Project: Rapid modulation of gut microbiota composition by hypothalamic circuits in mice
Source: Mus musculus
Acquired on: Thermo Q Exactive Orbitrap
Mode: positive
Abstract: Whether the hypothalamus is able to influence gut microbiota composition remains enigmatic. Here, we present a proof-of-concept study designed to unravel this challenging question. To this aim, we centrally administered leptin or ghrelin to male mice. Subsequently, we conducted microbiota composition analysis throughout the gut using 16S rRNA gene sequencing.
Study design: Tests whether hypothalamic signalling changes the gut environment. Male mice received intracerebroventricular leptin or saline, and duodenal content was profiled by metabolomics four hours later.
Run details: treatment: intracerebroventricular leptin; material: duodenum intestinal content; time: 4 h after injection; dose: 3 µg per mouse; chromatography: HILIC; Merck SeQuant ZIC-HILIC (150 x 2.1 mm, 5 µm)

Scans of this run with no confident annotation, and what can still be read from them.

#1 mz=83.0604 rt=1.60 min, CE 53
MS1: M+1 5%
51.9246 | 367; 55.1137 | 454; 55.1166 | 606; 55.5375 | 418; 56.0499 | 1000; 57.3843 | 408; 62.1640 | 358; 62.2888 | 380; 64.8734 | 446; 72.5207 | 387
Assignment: Ion formula C4H7N2+; adduct and structure open. A better scan would help confirm this. Much of the strong signal is not assigned to this ion.

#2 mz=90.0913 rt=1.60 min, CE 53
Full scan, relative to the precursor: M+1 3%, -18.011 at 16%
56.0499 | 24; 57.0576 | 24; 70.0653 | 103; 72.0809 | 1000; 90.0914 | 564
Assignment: Likely Dimethylethanolamine, CN(C)CCO (C4H11NO, [M+H]+). Estimated probability 0.77.
Chance of each structure for C4H11NO [M+H]+: Dimethylethanolamine, CN(C)CCO, p=77%; something else, p=23%
Peak assignments: 72.0809 C4H10N+ (loss of H2O); 90.0914 C4H12NO+ (precursor)

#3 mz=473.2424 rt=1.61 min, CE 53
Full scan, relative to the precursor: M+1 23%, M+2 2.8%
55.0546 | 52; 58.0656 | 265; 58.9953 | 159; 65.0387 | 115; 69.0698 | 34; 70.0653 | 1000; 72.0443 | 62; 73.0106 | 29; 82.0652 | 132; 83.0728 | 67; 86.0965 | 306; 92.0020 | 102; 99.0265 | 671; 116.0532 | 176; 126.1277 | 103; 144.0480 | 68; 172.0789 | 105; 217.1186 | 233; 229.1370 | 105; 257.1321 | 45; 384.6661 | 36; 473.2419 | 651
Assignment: Candidate ion formulas, none certain: C21H37N4O6S+, score 0.29. Low-mass fragments fit 126.1277 C8H16N+, 86.0965 C5H12N+, 82.0652 C5H8N+, 72.0443 C3H6NO+, 70.0653 C4H8N+, 65.0387 C5H5+, 58.0656 C3H8N+, 55.0546 C4H7+. Possible markers: 86.0965 (leucine or isoleucine immonium), 70.0653 (proline immonium).

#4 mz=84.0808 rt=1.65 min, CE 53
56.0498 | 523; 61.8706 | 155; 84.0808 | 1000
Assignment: Ion formula C5H10N+; adduct and structure open. A better scan would help confirm this. Estimated probability 0.98. The spectrum may be mixed.
Chance of each structure for C5H9N [M+H]+: Pentanenitrile, CCCCC#N, p=9%; 2-Methylbutyronitrile, CCC(C)C#N, p=4%; something else, p=87%
Peak assignments: 56.0498 C3H6N+ (loss of C2H4); 84.0808 C5H10N+ (precursor)

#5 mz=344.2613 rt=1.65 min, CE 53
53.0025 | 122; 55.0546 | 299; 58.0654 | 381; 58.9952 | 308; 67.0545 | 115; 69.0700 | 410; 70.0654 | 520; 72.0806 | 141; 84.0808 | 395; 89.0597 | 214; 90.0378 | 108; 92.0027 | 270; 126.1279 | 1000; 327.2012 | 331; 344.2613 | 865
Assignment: Candidate ion formulas, none certain: C19H38NO2S+, score 0.11. Low-mass fragments fit 126.1279 C8H16N+, 89.0597 C4H9O2+, 84.0808 C5H10N+, 72.0806 C4H10N+, 70.0654 C4H8N+, 69.0700 C5H9+, 67.0545 C5H7+, 58.0654 C3H8N+, 55.0546 C4H7+. Possible markers: 89.0597 (polyethylene glycol unit), 84.0808 (lysine or pipecolate immonium), 70.0654 (proline immonium). The spectrum may be mixed.

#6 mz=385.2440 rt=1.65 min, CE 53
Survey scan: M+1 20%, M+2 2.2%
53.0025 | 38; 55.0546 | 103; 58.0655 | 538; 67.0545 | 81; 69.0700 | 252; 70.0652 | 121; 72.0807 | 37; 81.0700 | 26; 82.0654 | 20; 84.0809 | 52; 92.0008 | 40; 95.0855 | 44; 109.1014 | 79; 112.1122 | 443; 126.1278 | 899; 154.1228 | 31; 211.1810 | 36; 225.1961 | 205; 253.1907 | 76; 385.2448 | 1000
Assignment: Candidate ion formulas, none certain: C18H33N4O5+, score 0.31. Low-mass fragments fit 126.1278 C8H16N+, 112.1122 C7H14N+, 109.1014 C8H13+, 84.0809 C5H10N+, 70.0652 C4H8N+, 69.0700 C5H9+, 67.0545 C5H7+, 58.0655 C3H8N+, 55.0546 C4H7+.

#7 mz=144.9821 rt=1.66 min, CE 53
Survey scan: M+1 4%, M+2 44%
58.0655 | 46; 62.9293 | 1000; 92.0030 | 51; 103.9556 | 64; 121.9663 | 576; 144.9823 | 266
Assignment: Likely inorganic or metal-containing ion. Estimated probability 0.80.

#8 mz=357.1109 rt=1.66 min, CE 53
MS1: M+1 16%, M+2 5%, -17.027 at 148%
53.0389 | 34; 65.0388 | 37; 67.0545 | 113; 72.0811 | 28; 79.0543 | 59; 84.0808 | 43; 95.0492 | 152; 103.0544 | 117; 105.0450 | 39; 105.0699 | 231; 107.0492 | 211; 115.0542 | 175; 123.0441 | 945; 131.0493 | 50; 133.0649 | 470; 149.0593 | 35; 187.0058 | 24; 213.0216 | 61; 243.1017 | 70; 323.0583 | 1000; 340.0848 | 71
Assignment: Ion formula C15H21N2O6S+; adduct and structure open. Another ion of the same compound would help confirm this. Estimated probability 0.91.
Peak assignments: 67.0545 C5H7+; 79.0543 C6H7+; 84.0808 C5H10N+; 95.0492 C6H7O+; 103.0544 C8H7+; 105.0699 C8H9+; 107.0492 C7H7O+; 115.0542 C9H7+; 123.0441 C7H7O2+; 131.0493 C9H7O+; 133.0649 C9H9O+; 213.0216 C9H9O4S+; 340.0848 C15H18NO6S+ (loss of NH3)

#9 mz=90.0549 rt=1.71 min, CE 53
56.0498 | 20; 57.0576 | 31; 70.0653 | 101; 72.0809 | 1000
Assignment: Ion formula C3H8NO2+; adduct and structure open. Much of the strong signal is not assigned to this ion. The spectrum may be mixed.

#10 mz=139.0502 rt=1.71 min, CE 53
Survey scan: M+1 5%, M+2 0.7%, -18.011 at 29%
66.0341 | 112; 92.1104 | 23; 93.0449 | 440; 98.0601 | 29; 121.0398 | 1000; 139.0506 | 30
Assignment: [M+H]+ of C6H6N2O2; probably Urocanic acid, O=C(O)C=Cc1cnc[nH]1 or a near isomer. Likely class: Azoles. Estimated probability 0.73.
Chance of each structure for C6H6N2O2 [M+H]+: Urocanic acid, O=C(O)C=Cc1cnc[nH]1, p=39%; something else, p=61%
Peak assignments: 66.0341 C4H4N+ (loss of C2H3NO2); 93.0449 C5H5N2+ (loss of CH2O2); 121.0398 C6H5N2O+ (loss of H2O); 139.0506 C6H7N2O2+ (precursor)

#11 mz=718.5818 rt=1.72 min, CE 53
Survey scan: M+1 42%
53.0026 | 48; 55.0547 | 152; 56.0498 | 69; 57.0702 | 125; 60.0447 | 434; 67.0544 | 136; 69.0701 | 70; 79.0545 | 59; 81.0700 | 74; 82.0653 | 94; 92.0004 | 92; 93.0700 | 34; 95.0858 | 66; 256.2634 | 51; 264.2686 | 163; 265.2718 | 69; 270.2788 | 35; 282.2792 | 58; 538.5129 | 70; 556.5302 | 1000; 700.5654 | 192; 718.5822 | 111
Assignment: Probably HexCer 34:0;O3, C40H79NO9, as [M+H]+. Estimated probability 0.86.
Peak assignments: 53.0026 C3HO+; 55.0547 C4H7+; 56.0498 C3H6N+; 57.0702 C4H9+; 60.0447 C2H6NO+; 67.0544 C5H7+; 69.0701 C5H9+; 79.0545 C6H7+; 81.0700 C6H9+; 82.0653 C5H8N+; 95.0858 C7H11+; 256.2634 C16H34NO+; 264.2686 C18H34N+; 282.2792 C18H36NO+; 556.5302 C34H70NO4+; 718.5822 C40H80NO9+ (precursor)

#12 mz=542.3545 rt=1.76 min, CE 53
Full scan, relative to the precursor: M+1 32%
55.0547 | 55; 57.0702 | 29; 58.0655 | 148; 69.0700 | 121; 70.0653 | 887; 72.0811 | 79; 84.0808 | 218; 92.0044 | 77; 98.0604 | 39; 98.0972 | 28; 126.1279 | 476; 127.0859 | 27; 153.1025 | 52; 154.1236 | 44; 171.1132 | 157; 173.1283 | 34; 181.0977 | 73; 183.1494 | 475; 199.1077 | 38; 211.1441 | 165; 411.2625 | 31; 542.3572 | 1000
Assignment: Ion C26H48N5O7+, likely [M+H]+ of C26H47N5O7; structure open. Estimated probability 0.75.
Peak assignments: 55.0547 C4H7+; 58.0655 C3H8N+; 69.0700 C5H9+; 70.0653 C4H8N+; 72.0811 C4H10N+; 84.0808 C5H10N+; 98.0604 C5H8NO+; 126.1279 C8H16N+; 153.1025 C8H13N2O+; 154.1236 C9H16NO+; 171.1132 C8H15N2O2+; 181.0977 C9H13N2O2+; 183.1494 C10H19N2O+; 199.1077 C9H15N2O3+; 211.1441 C11H19N2O2+; 542.3572 C26H48N5O7+ (precursor)

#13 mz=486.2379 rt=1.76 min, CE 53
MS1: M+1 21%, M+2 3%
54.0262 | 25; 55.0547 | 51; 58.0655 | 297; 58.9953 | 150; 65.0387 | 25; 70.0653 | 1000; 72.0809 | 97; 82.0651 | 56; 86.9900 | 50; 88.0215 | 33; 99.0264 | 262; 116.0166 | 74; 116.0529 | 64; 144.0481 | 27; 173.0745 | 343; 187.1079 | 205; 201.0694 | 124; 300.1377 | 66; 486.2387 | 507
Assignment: Low-mass fragments fit 82.0651 C5H8N+, 72.0809 C4H10N+, 70.0653 C4H8N+, 58.0655 C3H8N+, 55.0547 C4H7+. Possible markers: 70.0653 (proline immonium).

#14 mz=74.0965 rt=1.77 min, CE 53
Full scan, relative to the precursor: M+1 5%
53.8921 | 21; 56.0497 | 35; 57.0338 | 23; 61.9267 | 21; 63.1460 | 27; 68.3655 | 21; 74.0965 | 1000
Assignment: Tentative composition C4H12N+.

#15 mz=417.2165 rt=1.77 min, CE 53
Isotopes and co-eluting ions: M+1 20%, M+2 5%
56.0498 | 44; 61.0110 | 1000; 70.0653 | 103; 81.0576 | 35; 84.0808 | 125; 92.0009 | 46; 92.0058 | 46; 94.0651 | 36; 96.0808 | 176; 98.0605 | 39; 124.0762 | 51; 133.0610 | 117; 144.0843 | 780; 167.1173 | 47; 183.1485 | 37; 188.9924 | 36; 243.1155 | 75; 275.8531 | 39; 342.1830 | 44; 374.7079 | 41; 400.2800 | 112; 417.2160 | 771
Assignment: Candidate ion formulas, none certain: C18H33N4O5S+, score 0.46. Low-mass fragments fit 124.0762 C7H10NO+, 96.0808 C6H10N+, 84.0808 C5H10N+, 70.0653 C4H8N+.
